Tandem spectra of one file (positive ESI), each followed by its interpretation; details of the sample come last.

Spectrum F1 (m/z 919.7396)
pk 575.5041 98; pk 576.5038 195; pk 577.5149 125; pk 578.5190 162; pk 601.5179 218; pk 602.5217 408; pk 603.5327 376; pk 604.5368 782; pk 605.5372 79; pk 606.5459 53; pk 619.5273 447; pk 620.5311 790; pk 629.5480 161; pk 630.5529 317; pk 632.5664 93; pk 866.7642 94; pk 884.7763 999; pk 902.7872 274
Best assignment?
The ion is C57H100NaO7+. Class: Glycerolipids. This ion alone may not settle the call. (p = 0.95). Retention time: 9.6 min.
Fragment ions: 577.5149: C35H70NaO4+

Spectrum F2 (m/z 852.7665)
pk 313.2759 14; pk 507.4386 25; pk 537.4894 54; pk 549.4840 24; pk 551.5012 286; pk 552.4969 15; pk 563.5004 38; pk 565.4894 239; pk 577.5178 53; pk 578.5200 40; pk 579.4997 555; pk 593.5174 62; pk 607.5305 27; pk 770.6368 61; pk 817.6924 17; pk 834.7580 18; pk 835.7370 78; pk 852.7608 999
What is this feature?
Tentative composition C52H102NO7+. Retention time: 9.5 min.
Fragment ions: 507.4386: C32H59O4+; 537.4894: C34H65O4+; 549.4840: C35H65O4+; 551.5012: C35H67O4+; 563.5004: C36H67O4+; 577.5178: C37H69O4+; 579.4997: C36H67O5+; 593.5174: C37H69O5+; 607.5305: C38H71O5+; 835.7370: C52H99O7+ (loss of NH3); 852.7608: C52H102NO7+ precursor

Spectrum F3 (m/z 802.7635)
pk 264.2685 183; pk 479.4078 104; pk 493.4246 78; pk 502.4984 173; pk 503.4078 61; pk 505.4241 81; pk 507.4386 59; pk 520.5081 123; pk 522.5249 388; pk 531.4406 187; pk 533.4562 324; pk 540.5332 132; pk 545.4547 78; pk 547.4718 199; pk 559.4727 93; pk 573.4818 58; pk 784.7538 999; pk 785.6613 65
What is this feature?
Ion C52H100NO4+, likely [M+H]+ of C52H99NO4; structure open. (p = 0.78). Retention time: 9.6 min.
Candidates for C52H99NO4 [M+H]+, with the chance of each: CCCCCCCCC=CCCCCCCCC(=O)OCC(NC(=O)CCCCCCCCCCCCCCC)C(O)C=CCCCCCCCCCCCCC (37%); CCCCCCCCC=CCCCCCCCC(=O)NC(COC(=O)CCCCCCCCCCCCCCC)C(O)C=CCCCCCCCCCCCCC (6%); something else (57%)
Fragment ions: 264.2685: C18H34N+; 479.4078: C30H55O4+; 493.4246: C31H57O4+; 502.4984: C34H64NO+; 505.4241: C32H57O4+; 507.4386: C32H59O4+; 520.5081: C34H66NO2+; 522.5249: C34H68NO2+; 533.4562: C34H61O4+; 540.5332: C34H70NO3+; 547.4718: C35H63O4+; 784.7538: C52H98NO3+ (loss of H2O)

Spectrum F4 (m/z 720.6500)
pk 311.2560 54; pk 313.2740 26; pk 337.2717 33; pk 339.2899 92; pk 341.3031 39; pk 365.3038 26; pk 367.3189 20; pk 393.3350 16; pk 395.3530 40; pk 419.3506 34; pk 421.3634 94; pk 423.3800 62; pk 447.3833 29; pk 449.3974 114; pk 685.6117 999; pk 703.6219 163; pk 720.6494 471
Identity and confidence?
Tentative composition C45H86NO5+. Retention time: 9.0 min.
Fragment ions: 311.2560: C19H35O3+; 339.2899: C21H39O3+; 449.3974: C29H53O3+; 685.6117: C45H81O4+ (loss of H2O + NH3); 703.6219: C45H83O5+ (loss of NH3); 720.6494: C45H86NO5+ precursor

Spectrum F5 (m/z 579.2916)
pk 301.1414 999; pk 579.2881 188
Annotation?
Tentative composition C32H44NaO8+. A better scan would help confirm this. (p = 0.80). Retention time: 9.2 min.

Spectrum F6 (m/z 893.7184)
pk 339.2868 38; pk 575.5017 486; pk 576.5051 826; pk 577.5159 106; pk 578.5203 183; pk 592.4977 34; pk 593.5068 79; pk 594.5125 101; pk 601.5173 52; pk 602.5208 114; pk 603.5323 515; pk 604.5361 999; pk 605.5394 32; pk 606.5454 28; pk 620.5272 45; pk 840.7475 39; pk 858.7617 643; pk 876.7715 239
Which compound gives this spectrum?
Tentative composition C55H98NaO7+. Retention time: 9.5 min.

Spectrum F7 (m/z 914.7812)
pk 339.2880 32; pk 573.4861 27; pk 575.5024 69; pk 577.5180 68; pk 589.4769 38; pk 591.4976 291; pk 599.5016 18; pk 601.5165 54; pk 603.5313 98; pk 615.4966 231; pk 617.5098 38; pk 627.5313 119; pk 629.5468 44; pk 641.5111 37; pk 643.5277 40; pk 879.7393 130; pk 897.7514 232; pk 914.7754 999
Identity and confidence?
Tentative composition C57H104NO7+. Retention time: 9.5 min.
Fragment ions: 339.2880: C21H39O3+; 573.4861: C37H65O4+; 575.5024: C37H67O4+; 577.5180: C37H69O4+; 591.4976: C37H67O5+; 599.5016: C39H67O4+; 601.5165: C39H69O4+; 603.5313: C39H71O4+; 615.4966: C39H67O5+; 617.5098: C39H69O5+; 627.5313: C41H71O4+; 629.5468: C41H73O4+; 641.5111: C41H69O5+; 643.5277: C41H71O5+; 879.7393: C57H99O6+ (loss of H2O + NH3); 897.7514: C57H101O7+ (loss of NH3); 914.7754: C57H104NO7+ precursor

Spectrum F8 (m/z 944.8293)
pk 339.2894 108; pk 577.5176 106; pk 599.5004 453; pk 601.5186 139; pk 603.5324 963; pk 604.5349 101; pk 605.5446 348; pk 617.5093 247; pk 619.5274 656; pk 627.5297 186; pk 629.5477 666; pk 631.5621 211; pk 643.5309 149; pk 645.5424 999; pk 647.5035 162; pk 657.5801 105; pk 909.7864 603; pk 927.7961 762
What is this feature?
Ion C59H110NO7+, likely [M+NH4]+ of C59H106O7; structure open. (p = 0.96). Retention time: 9.9 min.
Fragment ions: 339.2894: C21H39O3+; 577.5176: C37H69O4+; 599.5004: C39H67O4+; 601.5186: C39H69O4+; 603.5324: C39H71O4+; 619.5274: C39H71O5+; 629.5477: C41H73O4+; 631.5621: C41H75O4+; 643.5309: C41H71O5+; 645.5424: C41H73O5+; 657.5801: C43H77O4+; 909.7864: C59H105O6+ (loss of H2O + NH3); 927.7961: C59H107O7+ (loss of NH3)

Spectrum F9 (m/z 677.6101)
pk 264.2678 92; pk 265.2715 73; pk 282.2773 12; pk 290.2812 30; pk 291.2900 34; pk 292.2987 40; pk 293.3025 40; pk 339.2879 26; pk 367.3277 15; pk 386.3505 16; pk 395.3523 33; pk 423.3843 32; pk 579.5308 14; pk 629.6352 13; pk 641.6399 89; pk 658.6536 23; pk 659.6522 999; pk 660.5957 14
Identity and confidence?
Tentative composition C43H81O5+. Much of the strong signal is not assigned to this ion. Retention time: 8.9 min.

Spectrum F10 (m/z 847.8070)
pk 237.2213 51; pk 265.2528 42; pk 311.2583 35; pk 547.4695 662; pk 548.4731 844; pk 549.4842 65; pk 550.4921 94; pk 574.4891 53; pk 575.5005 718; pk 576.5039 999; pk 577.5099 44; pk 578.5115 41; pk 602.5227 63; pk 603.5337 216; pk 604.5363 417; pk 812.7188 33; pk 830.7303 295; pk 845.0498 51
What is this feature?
Tentative composition C55H107O5+. A better scan would help confirm this. Much of the strong signal is not assigned to this ion. Retention time: 10.1 min.

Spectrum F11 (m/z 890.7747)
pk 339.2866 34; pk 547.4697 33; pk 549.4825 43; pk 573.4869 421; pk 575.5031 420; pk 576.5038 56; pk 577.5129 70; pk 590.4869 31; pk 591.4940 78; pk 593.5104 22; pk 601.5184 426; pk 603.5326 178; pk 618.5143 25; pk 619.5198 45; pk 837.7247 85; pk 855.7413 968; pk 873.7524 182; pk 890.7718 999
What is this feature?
Tentative composition C55H102NO7+. What was isolated is the M+2 isotope of that ion. (p = 0.85). Retention time: 9.1 min.

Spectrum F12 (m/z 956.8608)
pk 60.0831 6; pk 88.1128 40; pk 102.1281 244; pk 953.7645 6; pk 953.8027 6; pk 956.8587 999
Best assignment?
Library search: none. Formula: undetermined. Low-mass fragments fit 102.1281 C6H16N+, 88.1128 C5H14N+. Retention time: 10.3 min.

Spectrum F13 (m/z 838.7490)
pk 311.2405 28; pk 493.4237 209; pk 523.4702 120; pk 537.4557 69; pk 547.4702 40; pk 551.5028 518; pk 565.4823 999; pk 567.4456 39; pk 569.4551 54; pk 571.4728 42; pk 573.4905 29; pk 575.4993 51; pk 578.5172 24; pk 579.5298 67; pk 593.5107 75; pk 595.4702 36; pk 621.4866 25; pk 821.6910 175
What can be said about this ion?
Tentative composition C51H100NO7+. Retention time: 9.5 min.
Fragment ions: 493.4237: C31H57O4+; 523.4702: C33H63O4+; 551.5028: C35H67O4+; 565.4823: C35H65O5+; 593.5107: C37H69O5+

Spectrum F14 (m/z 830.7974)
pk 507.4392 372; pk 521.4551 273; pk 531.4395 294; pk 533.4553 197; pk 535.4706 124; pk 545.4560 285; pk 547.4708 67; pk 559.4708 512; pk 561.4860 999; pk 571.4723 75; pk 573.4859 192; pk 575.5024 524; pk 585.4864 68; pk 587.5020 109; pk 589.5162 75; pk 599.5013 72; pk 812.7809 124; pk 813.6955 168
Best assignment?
Ion C54H104NO4+, likely [M+H]+ of C54H103NO4; structure open. A better scan would help confirm this. (p = 0.72). Retention time: 9.9 min.
Candidates for C54H103NO4 [M+H]+, with the chance of each: CCCCCCCCC=CCCCCCCCC(=O)OCC(NC(=O)CCCCCCCCCCCCCCCCC)C(O)C=CCCCCCCCCCCCCC (in silico) (11%); something else (89%)
Fragment ions: 507.4392: C32H59O4+; 521.4551: C33H61O4+; 533.4553: C34H61O4+; 535.4706: C34H63O4+; 547.4708: C35H63O4+; 561.4860: C36H65O4+; 575.5024: C37H67O4+; 589.5162: C38H69O4+; 812.7809: C54H102NO3+ (loss of H2O)

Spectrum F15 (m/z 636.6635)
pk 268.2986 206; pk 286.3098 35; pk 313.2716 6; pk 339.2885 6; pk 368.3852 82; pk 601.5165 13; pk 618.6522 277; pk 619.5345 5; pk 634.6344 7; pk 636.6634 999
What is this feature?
[M+H]+ of C42H85NO2; a weak lead is N-[(2S,3R)-3-hydroxyoctadecan-2-yl]tetracosanamide, CCCCCCCCCCCCCCCCCCCCCCCC(=O)NC(C)C(O)CCCCCCCCCCCCCCC or something close to it. (p = 0.53). Retention time: 9.3 min.
Candidates for C42H85NO2 [M+H]+, with the chance of each: N-[(2S,3R)-3-hydroxyoctadecan-2-yl]tetracosanamide, CCCCCCCCCCCCCCCCCCCCCCCC(=O)NC(C)C(O)CCCCCCCCCCCCCCC (53%); N-(1-hydroxyoctadecan-2-yl)tetracosanamide, CCCCCCCCCCCCCCCCCCCCCCCC(=O)NC(CO)CCCCCCCCCCCCCCCC (5%); something else (42%)
Fragment ions: 268.2986: C18H38N+; 286.3098: C18H40NO+; 618.6522: C42H84NO+ (loss of H2O); 636.6634: C42H86NO2+ precursor

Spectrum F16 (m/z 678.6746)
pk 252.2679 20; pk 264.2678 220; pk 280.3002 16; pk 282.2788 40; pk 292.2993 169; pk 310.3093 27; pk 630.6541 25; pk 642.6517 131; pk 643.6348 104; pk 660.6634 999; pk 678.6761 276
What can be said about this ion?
Tentatively the lipid Cer 44:1;O2 (C44H87NO3, [M+H]+). (p = 0.66). Retention time: 9.3 min.
Fragment ions: 264.2678: C18H34N+; 282.2788: C18H36NO+; 292.2993: C20H38N+; 642.6517: C44H84NO+ (loss of 2 H2O); 643.6348: C44H83O2+ (loss of H2O + NH3); 660.6634: C44H86NO2+ (loss of H2O); 678.6761: C44H88NO3+ precursor

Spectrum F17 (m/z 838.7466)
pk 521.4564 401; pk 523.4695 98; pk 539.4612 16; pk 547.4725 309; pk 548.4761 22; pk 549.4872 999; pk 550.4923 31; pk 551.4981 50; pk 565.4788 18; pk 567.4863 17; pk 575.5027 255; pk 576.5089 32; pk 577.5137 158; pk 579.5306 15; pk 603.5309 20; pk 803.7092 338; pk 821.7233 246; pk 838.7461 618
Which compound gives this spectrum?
Ion C51H100NO7+, likely [M+NH4]+ of C51H96O7; structure open. Class: Glycerolipids. (p = 0.94). Retention time: 9.0 min.
Fragment ions: 521.4564: C33H61O4+; 523.4695: C33H63O4+; 549.4872: C35H65O4+; 803.7092: C51H95O6+ (loss of H2O + NH3); 821.7233: C51H97O7+ (loss of NH3); 838.7461: C51H100NO7+ precursor

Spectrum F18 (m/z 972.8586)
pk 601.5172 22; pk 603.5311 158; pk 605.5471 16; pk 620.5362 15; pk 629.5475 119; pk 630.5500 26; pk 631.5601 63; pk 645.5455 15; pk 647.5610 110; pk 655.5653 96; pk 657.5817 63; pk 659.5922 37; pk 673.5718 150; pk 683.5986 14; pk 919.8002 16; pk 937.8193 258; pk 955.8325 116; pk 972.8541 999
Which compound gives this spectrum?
Tentative composition C61H114NO7+. Retention time: 10.0 min.
Fragment ions: 601.5172: C39H69O4+; 603.5311: C39H71O4+; 605.5471: C39H73O4+; 629.5475: C41H73O4+; 645.5455: C41H73O5+; 647.5610: C41H75O5+; 655.5653: C43H75O4+; 657.5817: C43H77O4+; 683.5986: C45H79O4+; 937.8193: C61H109O6+ (loss of H2O + NH3); 955.8325: C61H111O7+ (loss of NH3); 972.8541: C61H114NO7+ precursor

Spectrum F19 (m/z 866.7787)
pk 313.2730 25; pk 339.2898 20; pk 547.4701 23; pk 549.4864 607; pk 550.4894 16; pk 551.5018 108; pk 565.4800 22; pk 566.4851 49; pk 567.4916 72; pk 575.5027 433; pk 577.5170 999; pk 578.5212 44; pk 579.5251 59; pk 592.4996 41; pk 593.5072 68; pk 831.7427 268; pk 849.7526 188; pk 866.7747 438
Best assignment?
Ion C53H104NO7+, likely [M+NH4]+ of C53H100O7; structure open. Class: Glycerolipids. (p = 0.98). Retention time: 9.4 min.
Fragment ions: 549.4864: C35H65O4+; 551.5018: C35H67O4+; 577.5170: C37H69O4+; 831.7427: C53H99O6+ (loss of H2O + NH3); 849.7526: C53H101O7+ (loss of NH3); 866.7747: C53H104NO7+ precursor

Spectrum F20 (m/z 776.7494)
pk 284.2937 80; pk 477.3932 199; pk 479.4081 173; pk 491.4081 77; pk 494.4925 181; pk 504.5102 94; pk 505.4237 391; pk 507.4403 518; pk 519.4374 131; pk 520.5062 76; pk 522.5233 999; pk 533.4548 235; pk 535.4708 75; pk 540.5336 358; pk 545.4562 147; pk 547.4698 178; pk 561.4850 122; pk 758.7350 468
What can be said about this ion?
[M+H]+ of C50H97NO4; a weak lead is CCCCCCCCCCCCCC=CC(O)C(COC(=O)CCCCCCCCCCCCCCC)NC(=O)CCCCCCCCCCCCCCC or something close to it. A better scan would help confirm this. (p = 0.60). Retention time: 9.5 min.
Candidates for C50H97NO4 [M+H]+, with the chance of each: CCCCCCCCCCCCCC=CC(O)C(COC(=O)CCCCCCCCCCCCCCC)NC(=O)CCCCCCCCCCCCCCC (60%); CCCCCCCCCCCCCC=CC(O)C(CO)N(C(=O)CCCCCCCCCCCCCCC)C(=O)CCCCCCCCCCCCCCC (3%); something else (37%)
Fragment ions: 284.2937: C18H38NO+; 479.4081: C30H55O4+; 494.4925: C32H64NO2+; 507.4403: C32H59O4+; 520.5062: C34H66NO2+; 522.5233: C34H68NO2+; 535.4708: C34H63O4+; 540.5336: C34H70NO3+; 758.7350: C50H96NO3+ (loss of H2O)

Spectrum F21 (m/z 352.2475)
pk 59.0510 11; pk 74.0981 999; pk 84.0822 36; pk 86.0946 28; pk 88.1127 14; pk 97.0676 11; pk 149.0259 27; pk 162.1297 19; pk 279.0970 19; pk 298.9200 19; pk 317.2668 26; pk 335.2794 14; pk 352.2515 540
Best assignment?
Tentative composition C20H34NO4+. The call may need more than this one scan. Retention time: 9.2 min.

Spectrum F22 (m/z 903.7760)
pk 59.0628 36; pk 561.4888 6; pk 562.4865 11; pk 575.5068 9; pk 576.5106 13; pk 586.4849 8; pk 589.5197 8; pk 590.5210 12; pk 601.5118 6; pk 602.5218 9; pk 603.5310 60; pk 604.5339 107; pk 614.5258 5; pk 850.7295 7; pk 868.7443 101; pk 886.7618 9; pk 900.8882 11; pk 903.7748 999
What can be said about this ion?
Tentative composition C55H103N2O7+. This ion alone may not settle the call. Retention time: 9.3 min.

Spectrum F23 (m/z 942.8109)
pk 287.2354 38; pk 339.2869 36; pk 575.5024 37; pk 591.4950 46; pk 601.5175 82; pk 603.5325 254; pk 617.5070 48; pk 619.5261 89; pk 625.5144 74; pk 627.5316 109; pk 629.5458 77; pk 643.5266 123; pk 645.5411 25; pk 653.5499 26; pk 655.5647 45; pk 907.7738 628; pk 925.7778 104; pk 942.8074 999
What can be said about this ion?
Ion C59H108NO7+, likely [M+NH4]+ of C59H104O7; structure open. (p = 0.73). Retention time: 9.6 min.
Fragment ions: 287.2354: C20H31O+; 575.5024: C37H67O4+; 591.4950: C37H67O5+; 601.5175: C39H69O4+; 603.5325: C39H71O4+; 619.5261: C39H71O5+; 627.5316: C41H71O4+; 643.5266: C41H71O5+; 653.5499: C43H73O4+; 655.5647: C43H75O4+; 907.7738: C59H103O6+ (loss of H2O + NH3); 942.8074: C59H108NO7+ precursor

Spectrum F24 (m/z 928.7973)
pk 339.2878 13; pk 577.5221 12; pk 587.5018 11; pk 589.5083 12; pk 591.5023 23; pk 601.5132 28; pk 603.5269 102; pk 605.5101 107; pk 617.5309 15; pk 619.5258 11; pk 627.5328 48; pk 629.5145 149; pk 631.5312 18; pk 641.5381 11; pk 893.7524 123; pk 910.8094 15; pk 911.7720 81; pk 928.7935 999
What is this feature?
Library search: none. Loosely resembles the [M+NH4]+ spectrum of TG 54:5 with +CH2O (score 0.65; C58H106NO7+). Formula: undetermined. Losses from the precursor: NH3 to 911.7720. Retention time: 9.6 min.

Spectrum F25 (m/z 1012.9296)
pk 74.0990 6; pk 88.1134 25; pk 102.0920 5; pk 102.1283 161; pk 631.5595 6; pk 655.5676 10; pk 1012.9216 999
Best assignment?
Tentative composition C65H122NO6+. Class: Glycerolipids. A better scan would help confirm this. (p = 0.86). Retention time: 10.7 min.
Fragment ions: 655.5676: C43H75O4+; 1012.9216: C65H122NO6+ precursor

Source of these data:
Sample origin: Homo sapiens
Genotype: vector control
Treatment: BSA-oleate
Strain: HuH-7_Lok
Dose: 200 µM oleate for 24 h
Material: HuH-7_Lok liver cell line cells
Medium: delipidated serum DMEM
Title: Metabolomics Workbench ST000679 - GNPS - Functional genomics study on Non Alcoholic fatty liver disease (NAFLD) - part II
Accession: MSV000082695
